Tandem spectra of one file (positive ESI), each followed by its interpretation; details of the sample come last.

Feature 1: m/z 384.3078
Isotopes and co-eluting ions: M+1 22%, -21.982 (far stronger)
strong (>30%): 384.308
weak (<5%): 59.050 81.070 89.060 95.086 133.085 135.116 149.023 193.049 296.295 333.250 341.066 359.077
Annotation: Ion formula C20H43NNaO4+; adduct and structure open. This ion alone may not settle the call. RT = 12.1 min Energy setting: 30.

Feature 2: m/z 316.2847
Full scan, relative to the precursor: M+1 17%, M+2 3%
strong (>30%): 87.044 [C4H7O2+] 256.263 [C16H34NO+ (C2H4O2 lost)] 316.285 [C18H38NO3+ (precursor)]
medium (5-30%): 60.045 [C2H6NO+] 88.076 [C4H10NO+] 102.091 [C5H12NO+]
weak (<5%): 70.066 [C4H8N+] 230.248 [C14H32NO+ (C4H6O2 lost)]
Annotation: Tentatively 2-[dodecyl(2-hydroxyethyl)amino]ethyl acetate, CCCCCCCCCCCCN(CCO)CCOC(C)=O or a related isomer (C18H37NO3, [M+H]+). RT = 12.3 min Energy setting: 30.
Candidates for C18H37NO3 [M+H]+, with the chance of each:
- 2-[dodecyl(2-hydroxyethyl)amino]ethyl acetate, CCCCCCCCCCCCN(CCO)CCOC(C)=O 57%
- none of these 43%

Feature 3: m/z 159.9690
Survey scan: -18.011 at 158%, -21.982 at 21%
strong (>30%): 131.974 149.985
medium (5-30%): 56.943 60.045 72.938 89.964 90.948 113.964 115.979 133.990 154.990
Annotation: Likely inorganic or metal-containing ion. RT = 12.1 min Energy setting: 30.

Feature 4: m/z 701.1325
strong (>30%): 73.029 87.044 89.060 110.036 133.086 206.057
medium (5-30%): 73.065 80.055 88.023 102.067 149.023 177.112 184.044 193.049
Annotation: By mass alone: 89.060 C4H9O2+, 87.044 C4H7O2+, 73.065 C4H9O+, 73.029 C3H5O2+. Formula candidates: C32H29O18+ (85% of fragment height); C25H34O21P+ (89% of fragment height). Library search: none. RT = 12.0 min Energy setting: 30.

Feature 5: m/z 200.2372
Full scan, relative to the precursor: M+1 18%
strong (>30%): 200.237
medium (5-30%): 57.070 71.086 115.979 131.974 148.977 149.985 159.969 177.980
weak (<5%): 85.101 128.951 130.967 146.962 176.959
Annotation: Ion formula C13H30N+; adduct and structure open. RT = 12.2 min Energy setting: 30.

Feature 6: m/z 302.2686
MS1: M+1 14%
strong (>30%): 88.076 [C4H10NO+] 302.270 [C17H36NO3+ (precursor)]
medium (5-30%): 74.060 [C3H8NO+] 134.081 [C5H12NO3+] 180.102 184.044 206.058 242.248 [C15H32NO+ (C2H4O2 lost)]
weak (<5%): 57.071 [C4H9+] 116.071 [C5H10NO2+] 124.076 [C7H10NO+] 149.023 162.031 193.049
Annotation: Likely formula C17H35NO3 ([M+H]+, ion C17H36NO3+). RT = 12.3 min Energy setting: 30.
Candidates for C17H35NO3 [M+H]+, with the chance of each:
- 3-[dodecyl(2-hydroxyethyl)amino]propanoic acid, CCCCCCCCCCCCN(CCO)CCC(=O)O 42%
- none of these 58%

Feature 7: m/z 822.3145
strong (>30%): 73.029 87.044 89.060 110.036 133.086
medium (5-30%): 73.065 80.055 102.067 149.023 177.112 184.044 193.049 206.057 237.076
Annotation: By mass alone: 89.060 C4H9O2+, 87.044 C4H7O2+, 73.065 C4H9O+, 73.029 C3H5O2+. No formula scored well. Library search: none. RT = 12.1 min Energy setting: 30.

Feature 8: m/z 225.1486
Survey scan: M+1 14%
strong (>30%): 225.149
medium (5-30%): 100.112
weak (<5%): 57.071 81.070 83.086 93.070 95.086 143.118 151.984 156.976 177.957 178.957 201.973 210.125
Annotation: Likely formula C13H20O3 ([M+H]+, ion C13H21O3+). RT = 12.2 min Energy setting: 30.

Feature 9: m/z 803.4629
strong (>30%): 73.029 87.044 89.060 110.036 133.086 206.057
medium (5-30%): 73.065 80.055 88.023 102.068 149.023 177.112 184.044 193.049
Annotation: By mass alone: 89.060 C4H9O2+, 87.044 C4H7O2+, 73.065 C4H9O+, 73.029 C3H5O2+. No formula scored well. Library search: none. RT = 12.0 min Energy setting: 30.

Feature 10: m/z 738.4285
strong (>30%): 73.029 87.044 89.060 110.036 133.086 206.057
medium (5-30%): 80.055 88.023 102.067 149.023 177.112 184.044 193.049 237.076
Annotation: By mass alone: 89.060 C4H9O2+, 87.044 C4H7O2+, 73.029 C3H5O2+. Formula candidates: C35H64NO15+ (85% of fragment height). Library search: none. RT = 12.0 min Energy setting: 30.

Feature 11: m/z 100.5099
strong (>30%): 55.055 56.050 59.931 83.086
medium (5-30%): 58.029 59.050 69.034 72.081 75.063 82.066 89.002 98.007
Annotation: No formula scored well. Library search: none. The spectrum may be mixed. RT = 12.3 min Energy setting: 30.

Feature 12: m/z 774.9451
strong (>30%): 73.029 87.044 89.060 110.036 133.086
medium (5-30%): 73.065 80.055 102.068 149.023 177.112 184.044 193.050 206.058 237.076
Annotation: By mass alone: 89.060 C4H9O2+, 87.044 C4H7O2+, 73.065 C4H9O+, 73.029 C3H5O2+. No formula scored well. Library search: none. RT = 12.0 min Energy setting: 30.

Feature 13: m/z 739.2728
strong (>30%): 73.029 [C3H5O2+] 87.044 [C4H7O2+] 89.060 [C4H9O2+] 110.036 [C6H6O2+•] 133.086 193.049 [C10H9O4+] 206.057 [C11H10O4+•]
medium (5-30%): 73.065 [C4H9O+] 80.055 102.067 149.023 [C8H5O3+] 177.112 [C8H17O4+] 184.044 237.076 [C12H13O5+]
Annotation: Best ion formula, uncertain: C40H44NaO12+. The call may need more than this one scan. RT = 12.0 min Energy setting: 30.
Candidates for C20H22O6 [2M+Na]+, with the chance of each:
- pinoresinol, COc1cc(C2OCC3C(c4ccc(O)c(OC)c4)OCC23)ccc1O 18%
- none of these 82%

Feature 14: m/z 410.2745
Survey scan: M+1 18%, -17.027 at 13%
strong (>30%): 87.044 [C4H7O2+] 115.075 [C6H11O2+]
medium (5-30%): 57.034 [C3H5O+] 59.050 [C3H7O+] 97.065 [C6H9O+] 101.059 [C5H9O2+] 169.101 [C13H13+] 173.117 [C9H17O3+] 203.128 [C10H19O4+] 410.275 [C19H40NO8+ (precursor)]
weak (<5%): 69.071 [C5H9+]
Annotation: Likely formula C19H36O8 ([M+NH4]+, ion C19H40NO8+). RT = 12.1 min Energy setting: 30.

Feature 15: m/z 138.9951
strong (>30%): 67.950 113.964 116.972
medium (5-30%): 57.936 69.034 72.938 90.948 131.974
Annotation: Likely inorganic or metal-containing ion. The spectrum may be mixed. RT = 12.2 min Energy setting: 30.

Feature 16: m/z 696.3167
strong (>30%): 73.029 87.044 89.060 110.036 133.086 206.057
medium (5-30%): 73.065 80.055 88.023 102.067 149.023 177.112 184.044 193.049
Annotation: By mass alone: 89.060 C4H9O2+, 87.044 C4H7O2+, 73.065 C4H9O+, 73.029 C3H5O2+. Formula candidates: C41H46NO9+ (84% of fragment height). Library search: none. RT = 12.0 min Energy setting: 30.

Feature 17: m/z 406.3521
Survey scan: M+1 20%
strong (>30%): 300.290 [C18H38NO2+] 406.352 [C22H48NO5+ (precursor)]
medium (5-30%): 70.066 [C4H8N+] 132.102 [C6H14NO2+] 146.117 [C7H16NO2+] 344.316 [C20H42NO3+ (C2H6O2 lost)]
weak (<5%): 57.070 [C4H9+] 84.081 [C5H10N+] 86.097 [C5H12N+] 89.060 114.091 [C6H12NO+] 212.237 [C14H30N+] 301.293 345.320
Annotation: Tentatively CCCCCCCCCCCCN(CCOCCO)CCOCCOCCO or a related isomer (C22H47NO5, [M+H]+). Likely class: Organonitrogen compounds. RT = 12.1 min Energy setting: 30.
Candidates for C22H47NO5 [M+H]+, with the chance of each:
- CCCCCCCCCCCCN(CCOCCO)CCOCCOCCO 70%
- CCCCCCCCCCCCN(CCO)CCOCCOCCOCCO 3%
- none of these 27%

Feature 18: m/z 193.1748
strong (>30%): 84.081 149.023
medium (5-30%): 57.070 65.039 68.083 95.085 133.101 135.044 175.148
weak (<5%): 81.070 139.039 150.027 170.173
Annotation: No formula scored well. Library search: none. The spectrum may be mixed. RT = 12.2 min Energy setting: 30.

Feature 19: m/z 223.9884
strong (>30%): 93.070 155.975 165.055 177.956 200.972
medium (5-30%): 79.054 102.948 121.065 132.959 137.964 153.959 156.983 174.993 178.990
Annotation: Likely inorganic or metal-containing ion. RT = 12.2 min Energy setting: 30.

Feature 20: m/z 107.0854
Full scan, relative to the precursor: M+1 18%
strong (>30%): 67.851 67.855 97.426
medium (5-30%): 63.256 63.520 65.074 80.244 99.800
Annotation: Best ion formula, uncertain: C8H11+. May be an in-source fragment. Much of the strong signal is not assigned to this ion. RT = 12.1 min Energy setting: 30.

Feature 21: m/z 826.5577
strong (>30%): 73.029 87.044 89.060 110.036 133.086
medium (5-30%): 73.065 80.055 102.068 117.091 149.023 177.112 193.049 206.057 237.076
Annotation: By mass alone: 117.091 C6H13O2+, 89.060 C4H9O2+, 87.044 C4H7O2+, 73.065 C4H9O+, 73.029 C3H5O2+. No formula scored well. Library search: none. RT = 12.0 min Energy setting: 30.

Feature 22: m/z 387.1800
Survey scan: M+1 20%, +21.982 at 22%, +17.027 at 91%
strong (>30%): 105.070 [C8H9+]
Annotation: Tentatively Cc1ccc(C2OC3COC(c4ccc(C)cc4)OC3C(C(O)CO)O2)cc1 (C22H26O6, [M+H]+). RT = 12.3 min Energy setting: 30.
Candidates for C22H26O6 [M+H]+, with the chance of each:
- Cc1ccc(C2OC3COC(c4ccc(C)cc4)OC3C(C(O)CO)O2)cc1 59%
- none of these 41%

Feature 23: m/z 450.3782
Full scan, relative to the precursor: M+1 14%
strong (>30%): 344.316 [C20H42NO3+] 450.379 [C24H52NO6+ (precursor)]
medium (5-30%): 59.050 [C3H7O+] 70.066 [C4H8N+] 89.060 345.319
weak (<5%): 50.042 57.071 [C4H9+] 81.070 [C6H9+] 84.081 [C5H10N+] 86.096 [C5H12N+] 95.086 [C7H11+] 114.092 [C6H12NO+] 133.086
Annotation: Tentatively CCCCCCCCCCCCN(CCOCCOCCO)CCOCCOCCO or a related isomer (C24H51NO6, [M+H]+). Likely class: Organonitrogen compounds. RT = 12.1 min Energy setting: 30.
Candidates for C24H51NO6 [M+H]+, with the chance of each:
- CCCCCCCCCCCCN(CCOCCOCCO)CCOCCOCCO 60%
- none of these 40%

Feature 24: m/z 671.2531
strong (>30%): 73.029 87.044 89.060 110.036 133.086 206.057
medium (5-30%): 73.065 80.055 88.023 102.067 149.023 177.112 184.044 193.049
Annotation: Formula candidates: C31H43O16+ (84% of fragment height). If right, neutral C31H42O16, [M+H]+. Assuming C31H43O16+: fragments: 193.049 C10H9O4+, 177.112 C8H17O4+, 149.023 C8H5O3+, 89.060 C4H9O2+, 87.044 C4H7O2+, 73.065 C4H9O+, 73.029 C3H5O2+. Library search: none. RT = 12.0 min Energy setting: 30.

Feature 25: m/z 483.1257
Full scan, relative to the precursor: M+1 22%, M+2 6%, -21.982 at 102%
strong (>30%): 483.126 [C23H24NaO10+ (precursor)]
weak (<5%): 59.050 [C3H7O+] 73.029 [C3H5O2+] 87.044 [C4H7O2+] 89.060 [C4H9O2+] 101.060 [C5H9O2+] 110.036 [C6H6O2+•] 133.086 157.086 [C8H13O3+] 193.049 [C10H9O4+] 206.058 [C11H10O4+•] 413.305 429.300 431.315
Annotation: Likely formula C23H24O10 ([M+Na]+, ion C23H24NaO10+). Likely class: Carboxylic acids and derivatives. This ion alone may not settle the call. RT = 12.2 min Energy setting: 30.

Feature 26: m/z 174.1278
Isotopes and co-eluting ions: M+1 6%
strong (>30%): 174.128 [C12H16N+ (precursor)]
medium (5-30%): 118.065 [C8H8N+ (C4H8 lost)] 132.081 [C9H10N+ (C3H6 lost)] 151.938 159.104 [C11H13N+•]
weak (<5%): 87.044 91.055 [C7H7+ (C5H9N lost)] 92.900 145.089 [C10H11N+•] 147.116 [C11H15+ (HCN lost)] 150.941
Annotation: Tentatively 2,2,4-Trimethyl-1,2-dihydroquinoline, CC1=CC(C)(C)Nc2ccccc21 or a related isomer (C12H15N, [M+H]+). RT = 12.2 min Energy setting: 30.
Candidates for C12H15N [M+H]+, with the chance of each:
- 2,2,4-Trimethyl-1,2-dihydroquinoline, CC1=CC(C)(C)Nc2ccccc21 40%
- none of these 60%

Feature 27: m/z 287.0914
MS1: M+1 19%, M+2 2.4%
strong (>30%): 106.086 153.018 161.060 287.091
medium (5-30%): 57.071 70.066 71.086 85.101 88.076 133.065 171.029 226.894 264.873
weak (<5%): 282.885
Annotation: By mass alone: 106.086 C4H12NO2+, 88.076 C4H10NO+, 85.101 C6H13+, 71.086 C5H11+, 70.066 C4H8N+, 57.071 C4H9+. No formula scored well. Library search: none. RT = 12.2 min Energy setting: 30.

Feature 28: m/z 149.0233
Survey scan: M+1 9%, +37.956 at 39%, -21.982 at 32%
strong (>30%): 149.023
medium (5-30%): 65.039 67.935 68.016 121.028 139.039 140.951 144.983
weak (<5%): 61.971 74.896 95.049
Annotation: Ion formula C8H5O3+; adduct and structure open. RT = 12.2 min Energy setting: 30.

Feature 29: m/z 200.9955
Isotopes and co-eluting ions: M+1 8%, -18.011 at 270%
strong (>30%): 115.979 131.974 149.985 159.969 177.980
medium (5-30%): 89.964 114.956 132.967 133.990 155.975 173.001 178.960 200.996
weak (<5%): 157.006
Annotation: Likely inorganic or metal-containing ion. RT = 12.1 min Energy setting: 30.

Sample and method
MS platform: Thermo Scientific Q Exactive Plus
Repository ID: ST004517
